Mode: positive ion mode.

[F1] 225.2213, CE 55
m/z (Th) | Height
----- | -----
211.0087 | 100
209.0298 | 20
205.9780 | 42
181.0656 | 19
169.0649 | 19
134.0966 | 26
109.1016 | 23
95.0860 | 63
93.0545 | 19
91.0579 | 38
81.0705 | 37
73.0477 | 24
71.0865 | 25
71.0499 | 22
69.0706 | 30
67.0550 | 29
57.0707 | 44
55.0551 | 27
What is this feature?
Ion C15H29O+, likely [M+H]+ of C15H28O; structure open. The spectrum may be mixed. It comes off at 0.4 min.

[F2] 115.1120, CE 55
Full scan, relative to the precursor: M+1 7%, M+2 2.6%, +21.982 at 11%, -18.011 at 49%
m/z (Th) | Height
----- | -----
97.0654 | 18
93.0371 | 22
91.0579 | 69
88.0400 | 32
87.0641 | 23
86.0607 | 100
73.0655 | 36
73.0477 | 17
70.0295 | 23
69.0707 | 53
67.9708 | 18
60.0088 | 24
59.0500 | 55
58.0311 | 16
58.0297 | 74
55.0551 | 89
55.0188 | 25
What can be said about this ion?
Ion C7H15O+, likely [M+H]+ of C7H14O; structure open. Much of the strong signal is not assigned to this ion. It comes off at 0.4 min.

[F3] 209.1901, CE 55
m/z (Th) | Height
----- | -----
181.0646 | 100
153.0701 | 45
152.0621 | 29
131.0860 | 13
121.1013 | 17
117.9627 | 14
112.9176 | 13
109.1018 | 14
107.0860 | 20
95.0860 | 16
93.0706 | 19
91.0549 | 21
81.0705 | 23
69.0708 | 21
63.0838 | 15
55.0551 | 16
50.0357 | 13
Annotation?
Ion C14H25O+, likely [M+H]+ of C14H24O; structure open. Much of the strong signal is not assigned to this ion. The spectrum may be mixed. It comes off at 0.4 min.

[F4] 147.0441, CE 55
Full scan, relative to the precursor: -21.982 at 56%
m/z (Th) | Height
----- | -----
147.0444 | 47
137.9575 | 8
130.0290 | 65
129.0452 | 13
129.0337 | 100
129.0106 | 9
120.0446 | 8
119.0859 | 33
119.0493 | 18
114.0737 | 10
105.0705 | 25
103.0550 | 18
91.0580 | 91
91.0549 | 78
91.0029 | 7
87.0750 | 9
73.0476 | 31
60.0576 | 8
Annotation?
The ion is C9H7O2+. It comes off at 0.3 min.

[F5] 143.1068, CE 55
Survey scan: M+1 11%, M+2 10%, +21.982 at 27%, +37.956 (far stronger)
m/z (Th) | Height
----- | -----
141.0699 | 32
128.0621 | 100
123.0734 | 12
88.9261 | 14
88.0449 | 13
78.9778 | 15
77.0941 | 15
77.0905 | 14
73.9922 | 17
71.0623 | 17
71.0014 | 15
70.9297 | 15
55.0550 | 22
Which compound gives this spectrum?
Tentative composition C8H15O2+. Much of the strong signal is not assigned to this ion. It comes off at 0.4 min.

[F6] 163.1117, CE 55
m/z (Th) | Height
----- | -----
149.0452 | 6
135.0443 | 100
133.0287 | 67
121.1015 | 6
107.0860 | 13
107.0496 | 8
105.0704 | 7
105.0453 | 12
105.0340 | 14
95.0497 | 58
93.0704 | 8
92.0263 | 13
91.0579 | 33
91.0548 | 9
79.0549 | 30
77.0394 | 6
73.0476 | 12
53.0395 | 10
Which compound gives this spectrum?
Tentative composition C11H15O+. The call may need more than this one scan. The spectrum may be mixed. It comes off at 0.3 min.

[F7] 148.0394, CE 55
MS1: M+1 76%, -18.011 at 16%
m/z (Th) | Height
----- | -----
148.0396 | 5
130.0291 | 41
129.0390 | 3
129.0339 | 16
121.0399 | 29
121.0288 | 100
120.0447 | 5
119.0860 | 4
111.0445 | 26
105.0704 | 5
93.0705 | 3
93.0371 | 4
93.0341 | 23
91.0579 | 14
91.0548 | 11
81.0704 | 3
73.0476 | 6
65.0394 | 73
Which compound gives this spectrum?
Losses from the precursor: H2O to 130.0291, HCN to 121.0288. Low-mass fragments fit 93.0341 C6H5O+. No confident formula. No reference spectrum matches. It comes off at 0.3 min.

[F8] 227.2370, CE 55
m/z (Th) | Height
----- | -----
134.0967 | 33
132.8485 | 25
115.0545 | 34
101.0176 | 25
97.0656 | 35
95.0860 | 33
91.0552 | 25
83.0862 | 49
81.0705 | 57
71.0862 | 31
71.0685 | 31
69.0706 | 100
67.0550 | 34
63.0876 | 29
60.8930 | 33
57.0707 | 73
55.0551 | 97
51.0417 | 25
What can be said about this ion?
Ion C15H31O+, likely [M+H]+ of C15H30O; structure open. The spectrum may be mixed. It comes off at 0.4 min.
Fragment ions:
- 95.0860: C7H11+
- 83.0862: C6H11+
- 81.0705: C6H9+
- 71.0862: C5H11+
- 69.0706: C5H9+
- 67.0550: C5H7+
- 57.0707: C4H9+
- 55.0551: C4H7+

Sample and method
Sample origin: Bacteroides thetaiotaomicron
Mass spectrometer: Thermo Q-Exactive HF
This injection: method: Fmoc-derivatization-LC-HRMS; material: microbial cells; strain: ATCC 29148; time: 24 h; treatment: 13C-labelled inulin tracer; sample source: Bacteroides thetaiotaomicron cells
Study: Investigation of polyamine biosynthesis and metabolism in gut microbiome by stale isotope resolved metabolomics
